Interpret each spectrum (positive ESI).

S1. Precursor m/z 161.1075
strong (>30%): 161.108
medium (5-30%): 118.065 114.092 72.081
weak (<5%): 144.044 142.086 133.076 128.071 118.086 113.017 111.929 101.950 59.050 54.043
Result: C10H13N2+; most likely C10H12N2 as [M+H]+. No structure assigned. It comes off at 1.1 min.
Ranked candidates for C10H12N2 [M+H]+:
- 0.24 tolazoline, c1ccc(CC2=NCCN2)cc1
- 0.06 2-(4-methylphenyl)-4,5-dihydro-1H-imidazole, Cc1ccc(C2=NCCN2)cc1
- 0.70 something else
Annotated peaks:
- 72.081 C4H10N+ loss of C6H3N
- 118.065 C8H8N+ loss of C2H5N
- 133.076 C8H9N2+ loss of C2H4
- 161.108 C10H13N2+ precursor

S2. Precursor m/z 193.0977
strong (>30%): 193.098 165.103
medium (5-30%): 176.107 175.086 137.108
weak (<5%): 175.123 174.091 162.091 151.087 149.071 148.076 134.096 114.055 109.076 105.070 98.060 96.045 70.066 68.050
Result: Ion formula probably C10H13N2O2+. It comes off at 1.1 min.
Ranked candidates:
- 0.13 O=C1C2CCCN2C(=O)C2=CCCN12 as [M+H]+ (in silico)
- 0.04 Pelopurin A, O=C1C2CCCN2C(=O)C2(O)CCCN12 as [M+H-H2O]+
- 0.83 something else
Annotated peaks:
- 68.050 C4H6N+
- 70.066 C4H8N+
- 96.045 C5H6NO+ loss of C5H7NO
- 98.060 C5H8NO+ loss of C5H5NO
- 105.070 C8H9+ loss of C2H4N2O2
- 109.076 C6H9N2+ loss of C4H4O2
- 114.055 C5H8NO2+ loss of C5H5N
- 134.096 C9H12N+ loss of CHNO2
- 137.108 C8H13N2+ loss of C2O2
- 148.076 C9H10NO+ loss of CH3NO
- 149.071 C8H9N2O+ loss of C2H4O
- 151.087 C8H11N2O+ loss of C2H2O
- 165.103 C9H13N2O+ loss of CO
- 175.086 C10H11N2O+ loss of H2O
- 193.098 C10H13N2O2+ precursor

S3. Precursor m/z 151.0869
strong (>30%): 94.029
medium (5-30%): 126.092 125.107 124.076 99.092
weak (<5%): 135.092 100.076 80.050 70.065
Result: C8H11N2O+; most likely C8H10N2O as [M+H]+. No structure assigned. It comes off at 1.1 min.
Annotated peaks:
- 70.065 C4H8N+ loss of C4H3NO
- 80.050 C5H6N+ loss of C3H5NO
- 94.029 C5H4NO+ loss of C3H7N
- 124.076 C7H10NO+ loss of HCN

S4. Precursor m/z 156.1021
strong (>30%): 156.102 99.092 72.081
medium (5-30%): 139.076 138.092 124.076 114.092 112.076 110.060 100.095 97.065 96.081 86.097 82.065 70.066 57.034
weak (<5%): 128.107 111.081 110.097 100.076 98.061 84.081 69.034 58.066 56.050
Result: C8H14NO2+; most likely C8H13NO2 as [M+H]+. No structure assigned. It comes off at 1.1 min.
Annotated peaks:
- 56.050 C3H6N+
- 57.034 C3H5O+ loss of C5H9NO
- 58.066 C3H8N+ loss of C5H6O2
- 69.034 C4H5O+ loss of C4H9NO
- 70.066 C4H8N+ loss of C4H6O2
- 72.081 C4H10N+ loss of C4H4O2
- 82.065 C5H8N+ loss of C3H6O2
- 84.081 C5H10N+ loss of C3H4O2
- 86.097 C5H12N+ loss of C3H2O2
- 96.081 C6H10N+ loss of C2H4O2
- 97.065 C6H9O+ loss of C2H5NO
- 98.061 C5H8NO+ loss of C3H6O
- 100.076 C5H10NO+ loss of C3H4O
- 110.060 C6H8NO+ loss of C2H6O
- 110.097 C7H12N+ loss of CH2O2
- 111.081 C7H11O+ loss of CH3NO
- 112.076 C6H10NO+ loss of C2H4O
- 114.092 C6H12NO+ loss of C2H2O
- 124.076 C7H10NO+ loss of CH4O
- 128.107 C7H14NO+ loss of CO
- 138.092 C8H12NO+ loss of H2O
- 139.076 C8H11O2+ loss of NH3
- 156.102 C8H14NO2+ precursor

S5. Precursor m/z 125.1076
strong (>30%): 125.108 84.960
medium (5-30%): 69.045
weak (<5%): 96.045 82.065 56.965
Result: Ion formula probably C7H13N2+. Another ion of the same compound would help confirm this. It comes off at 1.1 min.

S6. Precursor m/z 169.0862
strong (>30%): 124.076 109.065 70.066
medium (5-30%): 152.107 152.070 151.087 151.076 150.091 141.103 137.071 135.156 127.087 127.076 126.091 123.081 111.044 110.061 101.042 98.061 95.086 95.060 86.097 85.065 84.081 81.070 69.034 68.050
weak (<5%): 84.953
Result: Neutral losses: H2O to 151.076, C2H2O to 127.076, CH2O2 to 123.081, C2H4O2 to 109.065. Fragments with one fitting formula: 151.076 C9H11O2+, 137.071 C7H9N2O+, 127.087 C6H11N2O+, 127.076 C7H11O2+, 124.076 C7H10NO+, 123.081 C8H11O+, 111.044 C6H7O2+, 110.061 C6H8NO+, 109.065 C7H9O+, 98.061 C5H8NO+, 95.086 C7H11+, 95.060 C5H7N2+, 85.065 C5H9O+, 81.070 C6H9+, 69.034 C4H5O+. It comes off at 1.1 min.

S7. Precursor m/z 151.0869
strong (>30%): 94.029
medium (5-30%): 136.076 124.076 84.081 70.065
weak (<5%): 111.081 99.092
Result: C8H11N2O+; most likely C8H10N2O as [M+H]+. No structure assigned. It comes off at 1.1 min.
Annotated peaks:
- 70.065 C4H8N+ loss of C4H3NO
- 84.081 C5H10N+ loss of C3HNO
- 94.029 C5H4NO+ loss of C3H7N
- 111.081 C7H11O+ loss of CN2
- 124.076 C7H10NO+ loss of HCN

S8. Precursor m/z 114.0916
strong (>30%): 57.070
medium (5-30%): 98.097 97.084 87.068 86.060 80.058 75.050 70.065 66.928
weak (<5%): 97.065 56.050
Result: C6H12NO+; most likely C6H11NO as [M+H]+. No structure assigned. It comes off at 1.1 min.
Annotated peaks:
- 56.050 C3H6N+ loss of C3H6O
- 57.070 C4H9+ loss of C2H3NO
- 70.065 C4H8N+ loss of C2H4O
- 86.060 C4H8NO+ loss of C2H4
- 97.065 C6H9O+ loss of NH3

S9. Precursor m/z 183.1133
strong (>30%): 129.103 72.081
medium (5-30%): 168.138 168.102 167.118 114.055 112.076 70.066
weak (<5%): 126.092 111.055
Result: Ion formula probably C9H15N2O2+. It comes off at 1.1 min.
Annotated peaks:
- 70.066 C4H8N+
- 72.081 C4H10N+
- 111.055 C5H7N2O+ loss of C4H8O
- 112.076 C6H10NO+ loss of C3H5NO
- 114.055 C5H8NO2+ loss of C4H7N
- 126.092 C7H12NO+ loss of C2H3NO
- 129.103 C6H13N2O+ loss of C3H2O

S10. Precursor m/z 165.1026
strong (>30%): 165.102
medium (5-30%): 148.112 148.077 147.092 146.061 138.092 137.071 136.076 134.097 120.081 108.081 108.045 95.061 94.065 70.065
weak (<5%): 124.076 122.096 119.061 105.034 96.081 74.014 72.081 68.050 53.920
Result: Ion formula probably C9H13N2O+. May be an in-source fragment. It comes off at 1.1 min.
Annotated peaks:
- 68.050 C4H6N+ loss of C5H7NO
- 70.065 C4H8N+ loss of C5H5NO
- 72.081 C4H10N+ loss of C5H3NO
- 94.065 C6H8N+ loss of C3H5NO
- 95.061 C5H7N2+ loss of C4H6O
- 96.081 C6H10N+ loss of C3H3NO
- 105.034 C7H5O+ loss of C2H8N2
- 108.045 C6H6NO+ loss of C3H7N
- 108.081 C7H10N+ loss of C2H3NO
- 119.061 C7H7N2+ loss of C2H6O
- 120.081 C8H10N+ loss of CH3NO
- 122.096 C8H12N+ loss of HNCO
- 124.076 C7H10NO+ loss of C2H3N
- 136.076 C8H10NO+ loss of CH3N
- 137.071 C7H9N2O+ loss of C2H4
- 138.092 C8H12NO+ loss of HCN
- 147.092 C9H11N2+ loss of H2O
- 148.077 C9H10NO+ loss of NH3
- 165.102 C9H13N2O+ precursor

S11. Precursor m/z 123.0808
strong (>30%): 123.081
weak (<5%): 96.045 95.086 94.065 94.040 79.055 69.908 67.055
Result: Ion formula probably C8H11O+. It comes off at 1.1 min.
Annotated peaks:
- 67.055 C5H7+ loss of C3H4O
- 79.055 C6H7+ loss of C2H4O
- 95.086 C7H11+ loss of CO
- 123.081 C8H11O+ precursor

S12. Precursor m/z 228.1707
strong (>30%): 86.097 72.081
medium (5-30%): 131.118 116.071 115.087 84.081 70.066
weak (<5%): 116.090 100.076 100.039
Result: The ion is C11H22N3O2+. This scan alone may not settle the call. It comes off at 1.1 min.
Annotated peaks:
- 70.066 C4H8N+
- 72.081 C4H10N+
- 84.081 C5H10N+
- 86.097 C5H12N+
- 100.039 C4H6NO2+
- 100.076 C5H10NO+
- 115.087 C5H11N2O+
- 116.071 C5H10NO2+
- 131.118 C6H15N2O+ loss of C5H7NO

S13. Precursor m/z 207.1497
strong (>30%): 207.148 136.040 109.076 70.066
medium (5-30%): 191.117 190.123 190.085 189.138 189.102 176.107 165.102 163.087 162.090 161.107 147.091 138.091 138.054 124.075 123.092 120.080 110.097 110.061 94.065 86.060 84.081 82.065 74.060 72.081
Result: C12H19N2O+; most likely C12H18N2O as [M+H]+. No structure assigned. It comes off at 1.1 min.
Annotated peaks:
- 70.066 C4H8N+
- 72.081 C4H10N+
- 74.060 C3H8NO+
- 82.065 C5H8N+
- 84.081 C5H10N+
- 86.060 C4H8NO+
- 94.065 C6H8N+
- 109.076 C6H9N2+ loss of C6H10O
- 110.061 C6H8NO+ loss of C6H11N
- 110.097 C7H12N+ loss of C5H7NO
- 120.080 C8H10N+ loss of C4H9NO
- 123.092 C7H11N2+ loss of C5H8O
- 124.075 C7H10NO+ loss of C5H9N
- 138.091 C8H12NO+ loss of C4H7N
- 147.091 C9H11N2+ loss of C3H8O
- 161.107 C10H13N2+ loss of C2H6O
- 163.087 C9H11N2O+ loss of C3H8
- 176.107 C11H14NO+ loss of CH5N
- 189.138 C12H17N2+ loss of H2O
- 190.123 C12H16NO+ loss of NH3
- 207.148 C12H19N2O+ precursor

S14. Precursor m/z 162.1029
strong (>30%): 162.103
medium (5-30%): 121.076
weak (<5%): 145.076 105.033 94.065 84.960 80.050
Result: Ion formula probably C9H12N3+. It comes off at 1.1 min.
Annotated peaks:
- 80.050 C5H6N+ loss of C4H6N2
- 94.065 C6H8N+ loss of C3H4N2
- 121.076 C7H9N2+ loss of C2H3N
- 145.076 C9H9N2+ loss of NH3
- 162.103 C9H12N3+ precursor

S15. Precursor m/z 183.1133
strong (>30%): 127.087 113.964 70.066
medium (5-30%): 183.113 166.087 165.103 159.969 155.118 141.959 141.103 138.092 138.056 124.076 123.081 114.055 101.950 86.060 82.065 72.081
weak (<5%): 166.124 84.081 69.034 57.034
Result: The ion is C9H15N2O2+. This scan alone may not settle the call. It comes off at 1.1 min.
Annotated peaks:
- 57.034 C3H5O+
- 69.034 C4H5O+
- 70.066 C4H8N+
- 72.081 C4H10N+
- 82.065 C5H8N+
- 84.081 C5H10N+ loss of C4H5NO2
- 86.060 C4H8NO+ loss of C5H7NO
- 114.055 C5H8NO2+ loss of C4H7N
- 123.081 C8H11O+ loss of CH4N2O
- 124.076 C7H10NO+ loss of C2H5NO
- 127.087 C6H11N2O+ loss of C3H4O
- 138.056 C7H8NO2+ loss of C2H7N
- 138.092 C8H12NO+ loss of CH3NO
- 141.103 C7H13N2O+ loss of C2H2O
- 155.118 C8H15N2O+ loss of CO
- 165.103 C9H13N2O+ loss of H2O
- 166.087 C9H12NO2+ loss of NH3
- 183.113 C9H15N2O2+ precursor

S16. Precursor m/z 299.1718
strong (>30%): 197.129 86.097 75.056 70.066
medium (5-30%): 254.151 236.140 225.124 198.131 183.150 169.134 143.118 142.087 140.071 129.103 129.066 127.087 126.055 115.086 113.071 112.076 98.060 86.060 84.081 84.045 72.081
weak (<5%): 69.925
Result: C13H23N4O4+; most likely C13H22N4O4 as [M+H]+. No structure assigned. It comes off at 1.1 min.
Annotated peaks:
- 70.066 C4H8N+
- 72.081 C4H10N+
- 75.056 C2H7N2O+
- 84.045 C4H6NO+
- 84.081 C5H10N+
- 86.060 C4H8NO+
- 86.097 C5H12N+
- 98.060 C5H8NO+
- 112.076 C6H10NO+
- 113.071 C5H9N2O+
- 115.086 C5H11N2O+
- 126.055 C6H8NO2+
- 127.087 C6H11N2O+
- 129.066 C5H9N2O2+
- 129.103 C6H13N2O+
- 140.071 C7H10NO2+
- 142.087 C7H12NO2+
- 143.118 C7H15N2O+
- 169.134 C9H17N2O+
- 183.150 C10H19N2O+
- 197.129 C10H17N2O2+
- 225.124 C11H17N2O3+ loss of C2H6N2O
- 236.140 C12H18N3O2+ loss of CH5NO2
- 254.151 C12H20N3O3+ loss of CH3NO

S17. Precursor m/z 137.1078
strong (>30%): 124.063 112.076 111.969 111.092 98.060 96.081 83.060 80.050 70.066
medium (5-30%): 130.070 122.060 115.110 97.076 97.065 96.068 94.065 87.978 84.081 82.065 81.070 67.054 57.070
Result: Ion formula probably C8H13N2+. It comes off at 1.1 min.
Annotated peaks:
- 57.070 C4H9+ loss of C4H4N2
- 67.054 C5H7+ loss of C3H6N2
- 70.066 C4H8N+ loss of C4H5N
- 80.050 C5H6N+ loss of C3H7N
- 81.070 C6H9+ loss of C2H4N2
- 82.065 C5H8N+ loss of C3H5N
- 83.060 C4H7N2+ loss of C4H6
- 84.081 C5H10N+ loss of C3H3N
- 94.065 C6H8N+ loss of C2H5N
- 96.081 C6H10N+ loss of C2H3N
- 97.076 C5H9N2+ loss of C3H4
- 111.092 C6H11N2+ loss of C2H2

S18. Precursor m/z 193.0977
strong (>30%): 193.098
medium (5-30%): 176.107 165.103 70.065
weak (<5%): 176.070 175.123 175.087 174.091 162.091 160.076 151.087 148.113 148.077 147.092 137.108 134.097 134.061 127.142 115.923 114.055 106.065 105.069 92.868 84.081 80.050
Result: The ion is C10H13N2O2+. It comes off at 1.2 min.

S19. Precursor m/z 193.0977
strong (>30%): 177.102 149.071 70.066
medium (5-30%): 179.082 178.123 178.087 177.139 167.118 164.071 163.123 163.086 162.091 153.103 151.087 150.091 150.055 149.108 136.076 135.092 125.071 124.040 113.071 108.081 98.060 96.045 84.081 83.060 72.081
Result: Ion formula probably C10H13N2O2+. This scan alone may not settle the call. It comes off at 1.2 min.
Annotated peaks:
- 70.066 C4H8N+
- 72.081 C4H10N+
- 83.060 C4H7N2+
- 84.081 C5H10N+
- 96.045 C5H6NO+ loss of C5H7NO
- 98.060 C5H8NO+ loss of C5H5NO
- 108.081 C7H10N+ loss of C3H3NO2
- 113.071 C5H9N2O+ loss of C5H4O
- 124.040 C6H6NO2+ loss of C4H7N
- 125.071 C6H9N2O+ loss of C4H4O
- 135.092 C8H11N2+ loss of C2H2O2
- 136.076 C8H10NO+ loss of C2H3NO
- 149.071 C8H9N2O+ loss of C2H4O
- 149.108 C9H13N2+ loss of CO2
- 150.055 C8H8NO2+ loss of C2H5N
- 150.091 C9H12NO+ loss of HNCO
- 151.087 C8H11N2O+ loss of C2H2O
- 163.086 C9H11N2O+ loss of CH2O
- 164.071 C9H10NO2+ loss of CH3N
- 179.082 C9H11N2O2+ loss of CH2

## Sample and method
Organism or sample type: Homo sapiens
Instrument: Q Exactive
Method: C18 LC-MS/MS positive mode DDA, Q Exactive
Material: tooth crown (enamel and dentin)
Treatment: hydrogen peroxide bleaching
Study: phase 3 300 human teeth samples
MassIVE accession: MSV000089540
